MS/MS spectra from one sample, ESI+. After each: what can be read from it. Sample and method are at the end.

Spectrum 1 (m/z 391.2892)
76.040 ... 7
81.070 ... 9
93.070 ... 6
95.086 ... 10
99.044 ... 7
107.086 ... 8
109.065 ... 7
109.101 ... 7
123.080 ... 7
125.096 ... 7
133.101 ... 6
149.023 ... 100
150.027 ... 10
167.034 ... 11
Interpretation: By mass alone: 109.101 C8H13+, 109.065 C7H9O+, 107.086 C8H11+, 99.044 C5H7O2+, 95.086 C7H11+, 93.070 C7H9+, 81.070 C6H9+, 76.040 C2H6NO2+. No confident formula. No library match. Elutes at 210 s.

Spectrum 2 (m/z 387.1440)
81.070 ... 20 C6H9+
95.049 ... 19 C6H7O+
95.086 ... 19 C7H11+
99.045 ... 20 C5H7O2+
107.086 ... 23 C8H11+
109.065 ... 18 C7H9O+
125.096 ... 23
137.060 ... 31 C8H9O2+
167.070 ... 26 C9H11O3+
266.248 ... 35
284.258 ... 100
285.262 ... 22
351.222 ... 20
387.149 ... 34
Interpretation: Best ion formula, uncertain: C21H23O7+. A better scan would help confirm this. Elutes at 219 s.

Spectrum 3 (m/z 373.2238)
81.070 ... 16 C6H9+
83.086 ... 74 C6H11+
93.070 ... 20 C7H9+
97.102 ... 38 C7H13+
107.086 ... 24 C8H11+
111.081 ... 38 C7H11O+
125.096 ... 51
175.097 ... 39 C8H15O4+
177.127 ... 17 C12H17O+
189.112 ... 21 C9H17O4+
198.185 ... 100
245.137 ... 16 C12H21O5+
294.243 ... 22
373.223 ... 41 precursor
Interpretation: Best ion formula, uncertain: C19H33O7+. Another ion of the same compound would help confirm this. Elutes at 214 s.

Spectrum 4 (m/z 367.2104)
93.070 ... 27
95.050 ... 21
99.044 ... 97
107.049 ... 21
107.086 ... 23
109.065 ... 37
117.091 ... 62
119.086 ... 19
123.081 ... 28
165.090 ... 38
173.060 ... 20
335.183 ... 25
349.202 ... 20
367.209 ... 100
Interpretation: Neutral losses: H2O to 349.202. Ranked ion formulas (unconfirmed): C20H31O6+ (95% of fragment height). Assuming C20H31O6+: fragments: 349.202 C20H29O5+, 173.060 C11H9O2+, 165.090 C10H13O2+, 119.086 C9H11+, 117.091 C6H13O2+, 109.065 C7H9O+, 107.086 C8H11+, 107.049 C7H7O+, 99.044 C5H7O2+, 95.050 C6H7O+, 93.070 C7H9+. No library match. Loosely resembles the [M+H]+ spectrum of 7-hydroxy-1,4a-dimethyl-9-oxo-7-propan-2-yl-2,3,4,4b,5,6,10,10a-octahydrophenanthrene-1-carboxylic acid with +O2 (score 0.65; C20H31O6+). Elutes at 197 s.

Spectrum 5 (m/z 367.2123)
89.060 ... 34 C4H9O2+
93.070 ... 28 C7H9+
95.050 ... 19 C6H7O+
95.086 ... 20 C7H11+
99.044 ... 100 C5H7O2+
99.081 ... 21 C6H11O+
107.086 ... 24 C8H11+
109.065 ... 42 C7H9O+
123.081 ... 29
125.060 ... 21 C7H9O2+
133.086 ... 19
137.096 ... 19 C9H13O+
165.091 ... 39 C10H13O2+
367.211 ... 70 precursor
Interpretation: Best ion formula, uncertain: C20H31O6+. Elutes at 203 s.

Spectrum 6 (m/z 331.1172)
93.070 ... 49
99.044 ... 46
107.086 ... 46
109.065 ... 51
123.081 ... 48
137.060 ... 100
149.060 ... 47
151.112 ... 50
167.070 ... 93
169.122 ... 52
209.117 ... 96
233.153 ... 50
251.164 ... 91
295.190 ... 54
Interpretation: Ranked ion formulas (unconfirmed): C18H19O6+ (84% of fragment height). The first would be C18H18O6 as [M+H]+. Assuming C18H19O6+: fragments: 167.070 C9H11O3+, 151.112 C10H15O+, 149.060 C9H9O2+, 137.060 C8H9O2+, 109.065 C7H9O+, 107.086 C8H11+, 99.044 C5H7O2+, 93.070 C7H9+. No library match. Elutes at 210 s.

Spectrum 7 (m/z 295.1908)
81.070 ... 34 C6H9+
93.070 ... 40 C7H9+
95.086 ... 40 C7H11+
99.081 ... 35 C6H11O+
107.086 ... 39 C8H11+
121.040 ... 48
123.081 ... 32
125.060 ... 41 C7H9O2+
127.112 ... 31 C8H15O+
209.117 ... 100 C12H17O3+ (C5H10O lost)
211.075 ... 31
237.091 ... 43
277.158 ... 56
279.142 ... 32
Interpretation: C17H27O4+; most likely C17H26O4 as [M+H]+. No structure assigned. Elutes at 212 s.

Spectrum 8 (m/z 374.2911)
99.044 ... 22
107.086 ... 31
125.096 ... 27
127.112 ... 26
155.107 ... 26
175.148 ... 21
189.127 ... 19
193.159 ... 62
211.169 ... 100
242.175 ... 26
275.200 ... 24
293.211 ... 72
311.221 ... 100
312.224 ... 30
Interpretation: By mass alone: 127.112 C8H15O+, 107.086 C8H11+, 99.044 C5H7O2+. Ranked ion formulas (unconfirmed): C20H40NO5+ (88% of fragment height). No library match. Elutes at 200 s.

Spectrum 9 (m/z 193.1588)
81.070 ... 7 C6H9+
93.070 ... 17 C7H9+
95.086 ... 7 C7H11+ (C6H10O lost)
105.070 ... 11 C8H9+ (C5H12O lost)
107.086 ... 23 C8H11+ (C5H10O lost)
119.086 ... 18 C9H11+ (C4H10O lost)
133.065 ... 6
133.101 ... 36
135.117 ... 100 C10H15+ (C3H6O lost)
136.120 ... 12
161.060 ... 8
175.148 ... 41 C13H19+ (H2O lost)
176.151 ... 7
193.158 ... 23 precursor
Interpretation: C13H21O+; most likely C13H20O as [M+H]+. No structure assigned. Elutes at 211 s.
Chance of each structure for C13H20O [M+H]+: Ionone, CC(=O)C=CC1C(C)=CCCC1(C)C, p=10%; 1-(3-methyl-6-prop-1-en-2-ylcyclohex-2-en-1-yl)propan-2-one, C=C(C)C1CCC(C)=CC1CC(C)=O, p=5%; pseudoionone, CC(=O)C=CC=C(C)CCC=C(C)C, p=4%; something else, p=81%

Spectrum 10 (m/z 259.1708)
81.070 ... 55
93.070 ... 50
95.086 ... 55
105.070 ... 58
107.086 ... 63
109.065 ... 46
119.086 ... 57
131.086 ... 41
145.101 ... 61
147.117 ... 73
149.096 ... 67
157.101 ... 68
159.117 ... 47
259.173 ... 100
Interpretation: By mass alone: 159.117 C12H15+, 157.101 C12H13+, 147.117 C11H15+, 145.101 C11H13+, 131.086 C10H11+, 119.086 C9H11+, 109.065 C7H9O+, 107.086 C8H11+, 105.070 C8H9+, 95.086 C7H11+, 93.070 C7H9+, 81.070 C6H9+. No confident formula. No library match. Elutes at 211 s.

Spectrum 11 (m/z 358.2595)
81.070 ... 48 C6H9+
93.070 ... 46 C7H9+
95.050 ... 41 C6H7O+
95.086 ... 48 C7H11+
99.044 ... 44 C5H7O2+
107.086 ... 52 C8H11+
109.065 ... 47 C7H9O+
123.081 ... 45
133.101 ... 41
135.080 ... 45
209.117 ... 93
254.211 ... 100 C15H28NO2+
255.214 ... 42
295.190 ... 84 C17H27O4+ (C2H9NO lost)
Interpretation: Best ion formula, uncertain: C19H36NO5+. Elutes at 209 s.

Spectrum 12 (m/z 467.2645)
81.070 ... 19 C6H9+
93.070 ... 24 C7H9+
95.050 ... 24 C6H7O+
95.086 ... 21 C7H11+
107.086 ... 26 C8H11+
109.065 ... 19 C7H9O+
109.101 ... 20 C8H13+
119.086 ... 19 C9H11+
125.096 ... 26
139.050 ... 34
149.096 ... 24 C10H13O+
251.125 ... 34
449.255 ... 18 C25H37O7+ (H2O lost)
467.266 ... 100 precursor
Interpretation: Best ion formula, uncertain: C25H39O8+. A better scan would help confirm this. Elutes at 212 s.

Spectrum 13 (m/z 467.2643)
89.060 ... 24 C4H9O2+
93.070 ... 14 C7H9+
95.050 ... 14 C6H7O+
99.044 ... 13 C5H7O2+
107.086 ... 17 C8H11+
109.065 ... 14 C7H9O+
109.101 ... 12 C8H13+
119.086 ... 13 C9H11+
123.081 ... 15
125.096 ... 18
133.086 ... 12
139.050 ... 27
449.257 ... 15
467.265 ... 100 precursor
Interpretation: Best ion formula, uncertain: C25H39O8+. A better scan would help confirm this. Elutes at 206 s.

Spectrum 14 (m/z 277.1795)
81.070 ... 19 C6H9+
93.070 ... 27 C7H9+
95.086 ... 26 C7H11+
105.070 ... 26 C8H9+
107.086 ... 27 C8H11+
109.065 ... 25 C7H9O+
109.101 ... 22 C8H13+
119.086 ... 19 C9H11+
131.086 ... 28 C10H11+
133.101 ... 20
145.101 ... 26 C11H13+
157.049 ... 100
191.106 ... 50 C12H15O2+ (C5H10O lost)
259.169 ... 23 C17H23O2+ (H2O lost)
Interpretation: The ion is C17H25O3+. Elutes at 207 s.

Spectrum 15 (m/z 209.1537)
81.070 ... 36 C6H9+
93.070 ... 37 C7H9+
99.044 ... 51 C5H7O2+
105.034 ... 39 C7H5O+
107.086 ... 48 C8H11+
109.065 ... 30 C7H9O+
109.101 ... 45 C8H13+
133.101 ... 66
135.080 ... 32
135.117 ... 33 C10H15+ (C3H6O2 lost)
149.060 ... 100
151.112 ... 46 C10H15O+ (C3H6O lost)
153.091 ... 36 C9H13O2+ (C4H8 lost)
209.153 ... 69 precursor
Interpretation: C13H21O2+; most likely C13H20O2 as [M+H]+. No structure assigned. Elutes at 198 s.
Chance of each structure for C13H20O2 [M+H]+: CC(=O)C=CC12OC1(C)CCCC2(C)C, p=5%; hydroxy-beta-ionone, CC(=O)C=CC1=C(C)CC(O)CC1(C)C, p=5%; something else, p=90%

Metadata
Source given for the study: environmental samples
MS platform: Q-Exactive
Preparation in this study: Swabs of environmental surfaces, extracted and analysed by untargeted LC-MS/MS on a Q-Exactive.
Setting: human habitat
Material: environmental swab
Title: MS Human Habitat Group 2
MassIVE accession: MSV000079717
